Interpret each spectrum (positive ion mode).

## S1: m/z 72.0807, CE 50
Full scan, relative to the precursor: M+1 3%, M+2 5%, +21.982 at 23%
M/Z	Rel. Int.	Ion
44.0494	20	C2H6N+
55.0542	24	C4H7+
72.0808	100	precursor
Interpretation: Likely formula C4H9N ([M+H]+, ion C4H10N+). Eluted at 1143 s.
Chance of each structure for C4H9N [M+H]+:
Pyrrolidine, C1CCNC1: 18%
butan-1-imine, CCCC=N: 3%
something else: 79%

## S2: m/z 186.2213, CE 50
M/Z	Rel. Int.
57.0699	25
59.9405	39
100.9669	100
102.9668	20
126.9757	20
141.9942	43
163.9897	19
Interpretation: Best ion formula, uncertain: C12H28N+. Some main peaks are unassigned, so the spectrum may be mixed. The spectrum may be mixed. Eluted at 1143 s.

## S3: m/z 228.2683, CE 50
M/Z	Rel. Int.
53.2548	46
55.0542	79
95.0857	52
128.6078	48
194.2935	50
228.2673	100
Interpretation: Best ion formula, uncertain: C15H34N+. The spectrum may be mixed. Eluted at 1143 s.

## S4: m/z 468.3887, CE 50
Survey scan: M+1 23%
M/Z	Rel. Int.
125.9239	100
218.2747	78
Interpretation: Composition C24H54NO7+; not identified further. This scan alone may not settle the call. Some main peaks are unassigned, so the spectrum may be mixed. Eluted at 1143 s.

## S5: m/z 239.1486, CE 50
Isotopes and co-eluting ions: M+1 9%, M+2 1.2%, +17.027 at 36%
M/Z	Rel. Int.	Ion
61.0436	17
89.0596	100	C4H9O2+
133.0860	22	C6H13O3+
208.5313	15
Interpretation: Likely formula C10H22O6 ([M+H]+, ion C10H23O6+). Eluted at 1144 s.
Chance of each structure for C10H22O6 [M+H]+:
pentaethylene glycol, OCCOCCOCCOCCOCCO: 37%
something else: 63%

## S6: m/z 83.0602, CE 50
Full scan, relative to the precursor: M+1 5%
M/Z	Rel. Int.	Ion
42.0338	100	C2H4N+
42.7948	2
56.5319	2
57.6698	3
59.0492	2
77.3802	2
83.0604	12	precursor
Interpretation: Composition C4H7N2+; not identified further. Eluted at 1144 s.

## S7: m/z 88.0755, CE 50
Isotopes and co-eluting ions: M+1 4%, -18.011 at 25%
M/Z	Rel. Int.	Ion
43.0178	23	C2H3O+
70.0652	47	C4H8N+
75.9396	12
88.0756	100	precursor
Interpretation: Likely formula C4H9NO ([M+H]+, ion C4H10NO+). Eluted at 1144 s.
Chance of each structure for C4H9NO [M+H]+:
3-aminobut-3-en-2-ol, C=C(N)C(C)O: 7%
2-(1-Aziridinyl)ethanol, OCCN1CC1: 5%
(1-methylaziridin-2-yl)methanol, CN1CC1CO: 4%
something else: 84%

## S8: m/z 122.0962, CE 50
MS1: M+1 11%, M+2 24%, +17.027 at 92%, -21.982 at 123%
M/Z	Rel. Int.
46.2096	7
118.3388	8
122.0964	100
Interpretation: Best ion formula, uncertain: C8H12N+. This scan alone may not settle the call. Eluted at 1144 s.

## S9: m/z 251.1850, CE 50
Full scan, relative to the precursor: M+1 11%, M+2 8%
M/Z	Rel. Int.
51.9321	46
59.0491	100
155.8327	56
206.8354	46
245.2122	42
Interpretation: Composition C12H27O5+; not identified further. This scan alone may not settle the call. Some main peaks are unassigned, so the spectrum may be mixed. Eluted at 1144 s.

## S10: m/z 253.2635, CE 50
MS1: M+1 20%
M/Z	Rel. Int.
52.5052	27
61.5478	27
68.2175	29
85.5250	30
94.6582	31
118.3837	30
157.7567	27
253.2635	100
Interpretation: Best ion formula, uncertain: C16H33N2+. This scan alone may not settle the call. Some main peaks are unassigned, so the spectrum may be mixed. Eluted at 1144 s.

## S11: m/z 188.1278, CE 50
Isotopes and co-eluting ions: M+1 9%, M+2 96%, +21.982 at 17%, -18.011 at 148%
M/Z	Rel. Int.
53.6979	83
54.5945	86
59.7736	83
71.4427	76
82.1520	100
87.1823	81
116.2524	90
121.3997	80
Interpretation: Best ion formula, uncertain: C9H18NO3+. This scan alone may not settle the call. Some main peaks are unassigned, so the spectrum may be mixed. Eluted at 1144 s.

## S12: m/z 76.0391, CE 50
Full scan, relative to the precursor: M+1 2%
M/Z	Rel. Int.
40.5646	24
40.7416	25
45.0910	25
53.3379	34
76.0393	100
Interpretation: Best ion formula, uncertain: C2H6NO2+. This scan alone may not settle the call. Some main peaks are unassigned, so the spectrum may be mixed. Eluted at 1145 s.

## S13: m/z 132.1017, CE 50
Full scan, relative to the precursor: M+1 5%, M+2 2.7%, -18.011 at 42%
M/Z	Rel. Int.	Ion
51.2201	10
69.0704	11	C5H9+
69.5090	11
73.2440	11
86.0964	100	C5H12N+
90.3921	10
123.3247	12
Interpretation: [M+H]+ of C6H13NO2; a weak lead is Isoleucine, CCC(C)C(N)C(=O)O or something close to it. Class: Carboxylic acids and derivatives. Eluted at 1145 s.
Chance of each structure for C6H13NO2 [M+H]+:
Isoleucine, CCC(C)C(N)C(=O)O: 26%
Leucine, CC(C)CC(N)C(=O)O: 9%
Norleucine, CCCCC(N)C(=O)O: 3%
something else: 62%

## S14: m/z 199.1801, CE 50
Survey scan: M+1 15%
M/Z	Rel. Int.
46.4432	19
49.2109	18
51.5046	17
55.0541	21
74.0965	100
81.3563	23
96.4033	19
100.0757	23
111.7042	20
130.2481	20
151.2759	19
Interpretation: Likely formula C11H22N2O ([M+H]+, ion C11H23N2O+). Some main peaks are unassigned, so the spectrum may be mixed. Eluted at 1145 s.

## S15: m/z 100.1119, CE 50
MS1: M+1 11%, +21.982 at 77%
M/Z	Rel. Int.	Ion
43.1343	25
83.0854	32	C6H11+
100.1121	100	precursor
Interpretation: Composition C6H14N+; not identified further. This scan alone may not settle the call. Eluted at 1145 s.

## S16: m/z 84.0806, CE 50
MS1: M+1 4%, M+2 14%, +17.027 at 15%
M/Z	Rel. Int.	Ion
41.9304	28
42.0339	100	C2H4N+
Interpretation: Composition C5H10N+; not identified further. This scan alone may not settle the call. Eluted at 1145 s.

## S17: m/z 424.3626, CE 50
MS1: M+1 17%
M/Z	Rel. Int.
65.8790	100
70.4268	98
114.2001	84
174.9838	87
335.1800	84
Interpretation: Best ion formula, uncertain: C22H50NO6+. This scan alone may not settle the call. Some main peaks are unassigned, so the spectrum may be mixed. Eluted at 1145 s.

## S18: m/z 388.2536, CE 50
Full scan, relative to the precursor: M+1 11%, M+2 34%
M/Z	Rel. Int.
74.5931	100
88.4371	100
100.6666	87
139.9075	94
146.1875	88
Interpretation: Best ion formula, uncertain: C16H38NO9+. This scan alone may not settle the call. Some main peaks are unassigned, so the spectrum may be mixed. Eluted at 1145 s.

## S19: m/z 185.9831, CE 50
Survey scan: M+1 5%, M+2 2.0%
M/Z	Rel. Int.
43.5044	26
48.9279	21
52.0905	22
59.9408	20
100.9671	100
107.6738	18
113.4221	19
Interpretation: Likely inorganic or metal-containing ion. Eluted at 1146 s.

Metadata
MS platform: Thermo Orbitrap Exploris 240
This injection: run type: blank
Project: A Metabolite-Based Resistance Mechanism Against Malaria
